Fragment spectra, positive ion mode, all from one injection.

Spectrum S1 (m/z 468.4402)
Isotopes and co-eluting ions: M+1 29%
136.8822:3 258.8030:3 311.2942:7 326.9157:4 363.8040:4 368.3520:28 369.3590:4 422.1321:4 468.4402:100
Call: The ion is C29H58NO3+. Retention 708 s. Collision energy 25.

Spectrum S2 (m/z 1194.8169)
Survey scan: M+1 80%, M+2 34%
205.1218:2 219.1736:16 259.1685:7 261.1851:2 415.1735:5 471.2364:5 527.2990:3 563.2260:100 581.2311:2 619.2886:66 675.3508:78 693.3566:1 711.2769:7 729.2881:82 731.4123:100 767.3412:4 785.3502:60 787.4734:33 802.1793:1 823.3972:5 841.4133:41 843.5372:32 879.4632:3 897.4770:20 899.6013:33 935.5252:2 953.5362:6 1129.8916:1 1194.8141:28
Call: Best ion formula, uncertain: C73H112NO12+. Estimated probability 0.35. Retention 1119 s. Collision energy 25.
Peaks: 219.1736: C15H23O+; 259.1685: C17H23O2+; 415.1735: C23H27O7+; 471.2364: C27H35O7+; 675.3508: C40H51O9+; 729.2881: C41H45O12+; 731.4123: C44H59O9+; 785.3502: C45H53O12+; 787.4734: C48H67O9+; 841.4133: C49H61O12+; 843.5372: C52H75O9+; 953.5362: C57H77O12+; 1194.8141: precursor

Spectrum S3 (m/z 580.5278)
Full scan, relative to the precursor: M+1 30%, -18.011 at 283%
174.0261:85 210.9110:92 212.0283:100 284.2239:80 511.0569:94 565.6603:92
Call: Best ion formula, uncertain: C36H70NO4+. Another ion of the same compound would help confirm this. Some main peaks are unassigned, so the spectrum may be mixed. Retention 1072 s. Collision energy 25.

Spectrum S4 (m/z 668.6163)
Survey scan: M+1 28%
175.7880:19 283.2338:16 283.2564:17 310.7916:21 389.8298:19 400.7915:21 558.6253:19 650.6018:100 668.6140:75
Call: Likely inorganic or metal-containing ion. Estimated probability 0.65. Retention 1238 s. Collision energy 25.

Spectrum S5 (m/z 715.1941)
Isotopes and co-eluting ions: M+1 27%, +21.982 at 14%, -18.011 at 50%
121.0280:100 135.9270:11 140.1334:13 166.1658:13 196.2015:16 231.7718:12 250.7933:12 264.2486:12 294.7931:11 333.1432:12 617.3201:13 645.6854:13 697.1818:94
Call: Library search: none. No formula scored well. Precursor loses H2O to 697.1818. Retention 1054 s. Collision energy 25.

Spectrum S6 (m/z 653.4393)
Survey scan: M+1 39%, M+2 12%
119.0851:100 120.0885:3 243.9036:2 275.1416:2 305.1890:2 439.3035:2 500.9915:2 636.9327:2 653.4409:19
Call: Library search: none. Tentative formulas, best first: C40H61O7+ (71% of fragment height). The first would be C40H60O7 as [M+H]+. Low-mass fragments fit 119.0851 C9H11+. Retention 938 s. Collision energy 25.

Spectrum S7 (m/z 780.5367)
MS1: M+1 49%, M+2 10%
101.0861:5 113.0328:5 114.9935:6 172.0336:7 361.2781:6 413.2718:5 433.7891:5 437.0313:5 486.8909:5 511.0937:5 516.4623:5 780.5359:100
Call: Best ion formula, uncertain: C42H79KNO9+. Another ion of the same compound would help confirm this. Retention 1071 s. Collision energy 25.

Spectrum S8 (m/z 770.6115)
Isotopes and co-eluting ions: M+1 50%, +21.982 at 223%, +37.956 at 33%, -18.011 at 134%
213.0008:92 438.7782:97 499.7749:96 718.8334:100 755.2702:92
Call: Best ion formula, uncertain: C44H84NO9+. Another ion of the same compound would help confirm this. Some main peaks are unassigned, so the spectrum may be mixed. Retention 1153 s. Collision energy 25.

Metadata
Species: Hevea spruceana
Mass spectrometer: Thermo LTQ XL
Material: latex
Method: positive mode, reversed phase C18
Sample: chromatography: Reversed phase; CERI L-column3 C18 Metal-Free column (100 x 2mm, 2µm); sample source: Latex; species: H. spruceana
Study: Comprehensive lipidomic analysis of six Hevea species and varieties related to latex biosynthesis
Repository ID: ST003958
